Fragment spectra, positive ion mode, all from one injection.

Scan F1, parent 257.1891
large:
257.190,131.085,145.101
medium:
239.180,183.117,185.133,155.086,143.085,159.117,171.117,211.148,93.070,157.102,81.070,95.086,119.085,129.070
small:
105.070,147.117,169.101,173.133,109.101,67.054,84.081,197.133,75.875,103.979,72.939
Precursor loses C2H6O to 211.148. By mass alone: 173.133 C13H17+, 171.117 C13H15+, 169.101 C13H13+, 159.117 C12H15+, 157.102 C12H13+, 147.117 C11H15+, 145.101 C11H13+, 143.085 C11H11+, 131.085 C10H11+, 129.070 C10H9+, 119.085 C9H11+, 109.101 C8H13+, 105.070 C8H9+, 95.086 C7H11+, 93.070 C7H9+, 81.070 C6H9+, 67.054 C5H7+. No confident formula. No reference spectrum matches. Eluted at 3.9 min.

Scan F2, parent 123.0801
large:
123.080 [C8H11O+ precursor],81.070 [C6H9+ loss of C2H2O],79.018 [C5H3O+ loss of C3H8],67.055 [C5H7+ loss of C3H4O]
medium:
95.085 [C7H11+ loss of CO],88.023,100.024,56.965,79.054 [C6H7+ loss of C2H4O],70.013,95.049 [C6H7O+ loss of C2H4],80.050,118.035,96.044,96.081
small:
93.070 [C7H9+ loss of CH2O],82.014,55.055 [C4H7+ loss of C4H4O],81.034 [C5H5O+ loss of C3H6],105.070 [C8H9+ loss of H2O],57.070 [C4H9+ loss of C4H2O],53.039 [C4H5+ loss of C4H6O],97.008,108.057,107.073,107.061,55.018,82.074
Ion C8H11O+, likely [M+H]+ of C8H10O; structure open. Eluted at 3.9 min.

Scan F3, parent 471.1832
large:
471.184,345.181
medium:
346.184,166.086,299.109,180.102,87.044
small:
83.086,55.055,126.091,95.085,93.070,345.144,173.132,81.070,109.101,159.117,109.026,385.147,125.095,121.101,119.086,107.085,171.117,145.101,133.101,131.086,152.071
By mass alone: 173.132 C13H17+, 171.117 C13H15+, 159.117 C12H15+, 152.071 C8H10NO2+, 145.101 C11H13+, 133.101 C10H13+, 131.086 C10H11+, 126.091 C7H12NO+, 121.101 C9H13+, 119.086 C9H11+, 109.101 C8H13+, 107.085 C8H11+, 95.085 C7H11+, 93.070 C7H9+, 87.044 C4H7O2+, 83.086 C6H11+, 81.070 C6H9+, 55.055 C4H7+. No confident formula. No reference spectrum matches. Eluted at 3.9 min.

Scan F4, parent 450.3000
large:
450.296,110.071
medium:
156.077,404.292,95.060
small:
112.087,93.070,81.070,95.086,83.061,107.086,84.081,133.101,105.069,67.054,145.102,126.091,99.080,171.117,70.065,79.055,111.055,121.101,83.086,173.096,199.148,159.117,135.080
By mass alone: 156.077 C6H10N3O2+, 112.087 C5H10N3+, 110.071 C5H8N3+, 95.086 C7H11+, 95.060 C5H7N2+, 93.070 C7H9+, 83.061 C4H7N2+, 81.070 C6H9+. Possible markers: 110.071 (histidine immonium). No confident formula. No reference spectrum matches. Eluted at 3.9 min.

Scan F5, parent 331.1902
large:
312.252,331.190 [C20H27O4+ precursor],285.185 [C19H25O2+ loss of CH2O2],180.065,313.255
medium:
294.242,81.070 [C6H9+],95.086 [C7H11+],109.101 [C8H13+],121.101 [C9H13+],267.174 [C19H23O+ loss of CH2O2 + H2O],313.179 [C20H25O3+ loss of H2O],159.117 [C12H15+],119.086 [C9H11+],105.070 [C8H9+],147.117 [C11H15+],67.055 [C5H7+],206.118,93.070 [C7H9+],135.117 [C10H15+],83.086 [C6H11+],161.131 [C12H17+],107.086 [C8H11+],133.101 [C10H13+],171.117 [C13H15+],175.111 [C12H15O+],313.118,173.132 [C13H17+]
The ion is C20H27O4+. Eluted at 3.9 min.

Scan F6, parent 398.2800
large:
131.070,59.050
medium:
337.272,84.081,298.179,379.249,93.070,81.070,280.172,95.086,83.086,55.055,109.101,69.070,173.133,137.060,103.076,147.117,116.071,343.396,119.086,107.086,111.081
By mass alone: 173.133 C13H17+, 147.117 C11H15+, 137.060 C8H9O2+, 131.070 C6H11O3+, 119.086 C9H11+, 116.071 C5H10NO2+, 111.081 C7H11O+, 109.101 C8H13+, 107.086 C8H11+, 95.086 C7H11+, 93.070 C7H9+, 84.081 C5H10N+, 83.086 C6H11+, 81.070 C6H9+, 69.070 C5H9+, 59.050 C3H7O+. Possible markers: 84.081 (lysine or pipecolate immonium). No confident formula. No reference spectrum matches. Eluted at 3.9 min.

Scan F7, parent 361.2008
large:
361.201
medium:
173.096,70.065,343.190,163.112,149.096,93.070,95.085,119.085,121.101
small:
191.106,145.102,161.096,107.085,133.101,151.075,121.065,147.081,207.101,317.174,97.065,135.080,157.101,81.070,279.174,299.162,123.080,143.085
Precursor loses H2O to 343.190. By mass alone: 163.112 C11H15O+, 149.096 C10H13O+, 145.102 C11H13+, 135.080 C9H11O+, 133.101 C10H13+, 121.101 C9H13+, 121.065 C8H9O+, 119.085 C9H11+, 107.085 C8H11+, 97.065 C6H9O+, 95.085 C7H11+, 93.070 C7H9+, 81.070 C6H9+, 70.065 C4H8N+. Possible markers: 70.065 (proline immonium). No confident formula. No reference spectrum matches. Eluted at 4.0 min.

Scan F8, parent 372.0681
large:
135.059 [C4H11N2OS+],76.076 [C3H10NO+],58.066 [C3H8N+],118.032 [C4H8NOS+],210.022 [C9H8NO3S+]
medium:
256.027 [C10H10NO5S+],117.048 [C4H9N2S+],255.043 [C10H11N2O4S+],212.038 [C9H10NO3S+],353.247,143.027 [C5H7N2OS+],153.000 [C7H5O2S+]
small:
194.027 [C9H8NO2S+],100.021 [C4H6NS+],372.069 [C14H18N3O5S2+ precursor],101.071 [C4H9N2O+],145.102 [C11H13+],354.252,168.996 [C7H5O3S+],161.038,353.173,95.086,335.238,159.117,81.070,157.101,93.070,107.086
Ion C14H18N3O5S2+, likely [M+H]+ of C14H17N3O5S2; structure open. Eluted at 4.0 min.
Possible structures for C14H17N3O5S2 [M+H]+ (probability): CC(O)CNC(=S)NC(=O)C1=C(O)c2ccccc2S(=O)(=O)N1C (in silico) (0.12) | not listed (0.88)

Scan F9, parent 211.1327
large:
147.117 [C11H15+ loss of CH2O2 + H2O],81.070 [C6H9+],119.086 [C9H11+ loss of C3H8O3],105.070 [C8H9+],91.054 [C7H7+]
medium:
175.112 [C12H15O+ loss of 2 H2O],123.117 [C9H15+ loss of C3H4O3],157.101 [C12H13+ loss of 3 H2O],165.127 [C11H17O+ loss of CH2O2],67.054 [C5H7+],211.133 [C12H19O3+ precursor],121.101 [C9H13+ loss of C3H6O3],133.101 [C10H13+ loss of C2H6O3],97.065 [C6H9O+],95.085 [C7H11+],79.054 [C6H7+],93.070 [C7H9+],107.086 [C8H11+],193.122 [C12H17O2+ loss of H2O],69.070 [C5H9+],81.034 [C5H5O+],83.085 [C6H11+],95.049 [C6H7O+],129.070 [C10H9+ loss of C2H10O3],109.065 [C7H9O+],111.044 [C6H7O2+],131.086 [C10H11+ loss of C2H8O3],83.049 [C5H7O+]
Tentatively the lipid FA 12:2;O2 (C12H20O4, [M+H-H2O]+). Eluted at 4.0 min.

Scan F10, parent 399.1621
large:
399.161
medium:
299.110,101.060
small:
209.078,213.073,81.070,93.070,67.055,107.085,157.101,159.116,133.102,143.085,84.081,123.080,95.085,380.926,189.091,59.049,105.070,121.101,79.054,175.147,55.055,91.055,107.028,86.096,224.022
By mass alone: 159.116 C12H15+, 157.101 C12H13+, 143.085 C11H11+, 133.102 C10H13+, 123.080 C8H11O+, 121.101 C9H13+, 107.085 C8H11+, 105.070 C8H9+, 101.060 C5H9O2+, 95.085 C7H11+, 93.070 C7H9+, 91.055 C7H7+, 86.096 C5H12N+, 84.081 C5H10N+, 81.070 C6H9+, 79.054 C6H7+, 67.055 C5H7+, 59.049 C3H7O+, 55.055 C4H7+. No confident formula. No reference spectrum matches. Eluted at 4.0 min.

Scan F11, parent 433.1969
large:
266.102 [C13H16NO5+],166.086 [C9H12NO2+],294.097 [C14H16NO6+],146.081 [C6H12NO3+]
medium:
84.081 [C5H10N+],95.086 [C7H11+],81.070 [C6H9+],248.092 [C13H14NO4+],204.106,87.044 [C4H7O2+],107.086 [C8H11+],242.122,156.048,133.102 [C10H13+],67.055 [C5H7+],290.103 [C15H16NO5+],220.098,101.024 [C4H5O3+],121.101 [C9H13+],93.070 [C7H9+],206.082 [C11H12NO3+],146.027,202.086 [C12H12NO2+],119.086 [C9H11+],308.114 [C15H18NO6+],199.150,148.076 [C9H10NO+],160.076 [C10H10NO+]
Best ion formula, uncertain: C22H29N2O7+. Eluted at 4.1 min.

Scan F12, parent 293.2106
large:
293.210 [C18H29O3+ precursor],168.102,151.112 [C10H15O+],275.201 [C18H27O2+ loss of H2O],95.049 [C6H7O+],95.085 [C7H11+],108.081
medium:
81.070 [C6H9+],107.085 [C8H11+],163.111 [C11H15O+],93.070 [C7H9+],67.055 [C5H7+],149.096 [C10H13O+],109.101 [C8H13+],119.085 [C9H11+],133.101 [C10H13+],91.054 [C7H7+],79.054 [C6H7+],83.086 [C6H11+],99.080 [C6H11O+],145.101 [C11H13+],55.055 [C4H7+],71.086 [C5H11+],165.127 [C11H17O+],131.086 [C10H11+],105.070 [C8H9+],121.101 [C9H13+],123.080 [C8H11O+]
The ion is C18H29O3+. Eluted at 4.1 min.

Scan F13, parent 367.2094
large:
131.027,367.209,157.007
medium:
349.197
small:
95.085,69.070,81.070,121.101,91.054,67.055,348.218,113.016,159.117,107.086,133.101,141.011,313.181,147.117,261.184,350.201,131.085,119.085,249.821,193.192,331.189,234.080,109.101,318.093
Best ion formula, uncertain: C18H32NaO6+. This scan alone may not settle the call. Much of the strong signal is not assigned to this ion. Eluted at 4.1 min.

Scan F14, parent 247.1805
large:
122.096 [C8H12N+],229.159,201.164,187.148 [C14H19+ loss of CH4N2O],211.148,95.086 [C7H11+]
medium:
119.086 [C9H11+],135.080 [C9H11O+],145.101 [C11H13+],107.085 [C8H11+],133.101 [C10H13+],81.070 [C6H9+],105.070 [C8H9+],173.133 [C13H17+ loss of C2H6N2O],159.117 [C12H15+ loss of C3H8N2O],131.085 [C10H11+],121.101 [C9H13+],149.096 [C10H13O+ loss of C5H10N2],109.101 [C8H13+],93.070 [C7H9+],219.175,123.080 [C8H11O+],201.127 [C14H17O+ loss of CH6N2],169.101 [C13H13+ loss of C2H10N2O],126.091 [C7H12NO+],83.086 [C6H11+],137.096 [C9H13O+],173.096 [C12H13O+ loss of C3H10N2]
The ion is C15H23N2O+. This scan alone may not settle the call. Eluted at 4.1 min.

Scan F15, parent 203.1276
large:
147.117,157.101,133.101,119.086 [C9H11+ loss of CH8O4],95.085 [C7H11+],105.070 [C8H9+ loss of C2H10O4],185.133,125.096 [C8H13O+ loss of C2H6O3],107.085 [C8H11+ loss of C2H8O4],121.101 [C9H13+ loss of CH6O4]
medium:
81.070 [C6H9+],97.101 [C7H13+],161.096,147.080,159.117,93.070 [C7H9+],175.148,143.085,91.054 [C7H7+],161.133,145.101,135.080 [C9H11O+ loss of CH8O3],83.085 [C6H11+],175.111,79.055 [C6H7+],136.016,109.101 [C8H13+ loss of C2H6O4],154.801
Ion C10H19O4+, likely [M+H]+ of C10H18O4; structure open. Eluted at 4.1 min.
Possible structures for C10H18O4 [M+H]+ (probability): COC(=O)CCCCCCCC(=O)O (0.15) | Sebacic acid, O=C(O)CCCCCCCCC(=O)O (0.15) | not listed (0.70)

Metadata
Organism: Mus musculus
Mass spectrometer: Q Exactive
Sample: extract: methanol-water (1:1); treatment: BBS (control); latitude and longitude as deposited: 42.06 N, 87.67 W; material: stool; strain: C57BL/6N; method: C18 reverse phase, positive mode, Q Exactive; time: surgery; sleep: ad libitum
Dataset: ONR Primary - Stool
